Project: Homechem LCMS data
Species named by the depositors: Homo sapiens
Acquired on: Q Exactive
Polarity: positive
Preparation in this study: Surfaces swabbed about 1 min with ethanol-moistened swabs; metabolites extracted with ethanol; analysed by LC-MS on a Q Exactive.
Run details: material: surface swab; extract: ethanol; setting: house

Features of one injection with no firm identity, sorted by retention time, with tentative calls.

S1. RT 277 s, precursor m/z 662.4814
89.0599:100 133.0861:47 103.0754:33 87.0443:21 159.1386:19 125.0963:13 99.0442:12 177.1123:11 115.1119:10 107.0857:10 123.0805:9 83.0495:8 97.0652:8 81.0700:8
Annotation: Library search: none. No formula scored well. Low-mass fragments fit 159.1386 C9H19O2+, 133.0861 C6H13O3+, 125.0963 C8H13O+, 123.0805 C8H11O+, 115.1119 C7H15O+, 107.0857 C8H11+, 103.0754 C5H11O2+, 99.0442 C5H7O2+, 97.0652 C6H9O+, 89.0599 C4H9O2+, 87.0443 C4H7O2+, 83.0495 C5H7O+, 81.0700 C6H9+.

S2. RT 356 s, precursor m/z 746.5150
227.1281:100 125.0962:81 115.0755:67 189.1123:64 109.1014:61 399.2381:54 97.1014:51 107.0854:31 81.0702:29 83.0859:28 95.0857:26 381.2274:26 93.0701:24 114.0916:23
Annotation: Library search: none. Ranked ion formulas (unconfirmed): C43H73NO7P+ (score 0.23, explains 96%). Low-mass fragments fit 125.0962 C8H13O+, 115.0755 C6H11O2+, 114.0916 C6H12NO+, 109.1014 C8H13+, 107.0854 C8H11+, 97.1014 C7H13+, 95.0857 C7H11+, 93.0701 C7H9+, 83.0859 C6H11+, 81.0702 C6H9+.

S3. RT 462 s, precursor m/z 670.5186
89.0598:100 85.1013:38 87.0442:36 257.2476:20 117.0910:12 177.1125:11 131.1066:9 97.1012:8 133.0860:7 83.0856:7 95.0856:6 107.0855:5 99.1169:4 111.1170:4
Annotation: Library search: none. Ranked ion formulas (unconfirmed): C38H73NO6P+ (score 0.59, explains 100%). Assuming C38H73NO6P+: peaks explained: 257.2476 C16H33O2+, 131.1066 C7H15O2+, 117.0910 C6H13O2+, 111.1170 C8H15+, 107.0855 C8H11+, 99.1169 C7H15+, 97.1012 C7H13+, 95.0856 C7H11+, 87.0442 C4H7O2+, 85.1013 C6H13+, 83.0856 C6H11+.

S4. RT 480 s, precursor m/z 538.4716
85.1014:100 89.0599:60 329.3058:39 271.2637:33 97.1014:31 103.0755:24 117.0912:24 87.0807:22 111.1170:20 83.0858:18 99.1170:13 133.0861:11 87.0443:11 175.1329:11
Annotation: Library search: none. No formula scored well. Low-mass fragments fit 133.0861 C6H13O3+, 117.0912 C6H13O2+, 111.1170 C8H15+, 103.0755 C5H11O2+, 99.1170 C7H15+, 97.1014 C7H13+, 89.0599 C4H9O2+, 87.0807 C5H11O+, 87.0443 C4H7O2+, 85.1014 C6H13+, 83.0858 C6H11+.

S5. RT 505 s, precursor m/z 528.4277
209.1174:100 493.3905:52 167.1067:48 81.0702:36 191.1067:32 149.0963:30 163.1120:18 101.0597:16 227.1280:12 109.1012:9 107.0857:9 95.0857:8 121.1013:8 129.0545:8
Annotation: C30H58NO6+; most likely C30H54O6 as [M+NH4]+. No structure assigned. This scan alone may not settle the call.
Peaks:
- 493.3905 C30H53O5+ loss of H2O + NH3
- 227.1280 C12H19O4+
- 209.1174 C12H17O3+
- 191.1067 C12H15O2+
- 167.1067 C10H15O2+
- 163.1120 C11H15O+
- 149.0963 C10H13O+
- 129.0545 C6H9O3+
- 121.1013 C9H13+
- 109.1012 C8H13+
- 107.0857 C8H11+
- 101.0597 C5H9O2+
- 95.0857 C7H11+
- 81.0702 C6H9+
